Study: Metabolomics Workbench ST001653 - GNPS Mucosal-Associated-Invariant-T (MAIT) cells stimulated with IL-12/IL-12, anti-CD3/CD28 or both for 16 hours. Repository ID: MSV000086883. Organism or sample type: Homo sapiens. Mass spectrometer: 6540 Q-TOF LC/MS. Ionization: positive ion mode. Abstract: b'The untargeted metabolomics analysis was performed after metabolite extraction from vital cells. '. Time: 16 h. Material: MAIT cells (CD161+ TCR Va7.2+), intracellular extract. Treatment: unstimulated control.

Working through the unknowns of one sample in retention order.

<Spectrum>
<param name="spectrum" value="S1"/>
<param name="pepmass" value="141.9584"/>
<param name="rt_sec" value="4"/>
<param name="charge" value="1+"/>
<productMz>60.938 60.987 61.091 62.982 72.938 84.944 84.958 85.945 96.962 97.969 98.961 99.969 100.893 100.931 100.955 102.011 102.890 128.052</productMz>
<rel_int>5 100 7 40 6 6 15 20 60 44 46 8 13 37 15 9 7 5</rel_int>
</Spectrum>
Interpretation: Reads as inorganic or metal-containing ion. Confidence 0.80.

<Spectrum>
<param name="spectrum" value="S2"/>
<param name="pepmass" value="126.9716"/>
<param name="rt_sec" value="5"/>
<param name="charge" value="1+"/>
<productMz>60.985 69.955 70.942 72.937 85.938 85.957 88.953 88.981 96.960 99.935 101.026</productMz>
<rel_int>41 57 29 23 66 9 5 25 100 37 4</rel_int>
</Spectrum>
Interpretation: Reads as inorganic or metal-containing ion. Confidence 0.65.

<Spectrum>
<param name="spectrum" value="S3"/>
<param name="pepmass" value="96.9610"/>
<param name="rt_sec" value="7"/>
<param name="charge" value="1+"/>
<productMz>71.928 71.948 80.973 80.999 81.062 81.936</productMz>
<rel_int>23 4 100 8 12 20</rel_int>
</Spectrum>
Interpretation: Reads as inorganic or metal-containing ion. This scan alone may not settle the call. Confidence 0.78.

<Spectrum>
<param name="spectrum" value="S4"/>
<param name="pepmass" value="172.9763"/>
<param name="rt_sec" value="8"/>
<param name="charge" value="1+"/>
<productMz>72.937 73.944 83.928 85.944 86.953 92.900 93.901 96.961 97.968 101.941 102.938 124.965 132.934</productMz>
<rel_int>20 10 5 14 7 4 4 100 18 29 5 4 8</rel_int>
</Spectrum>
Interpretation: Reads as inorganic or metal-containing ion. Confidence 0.80.
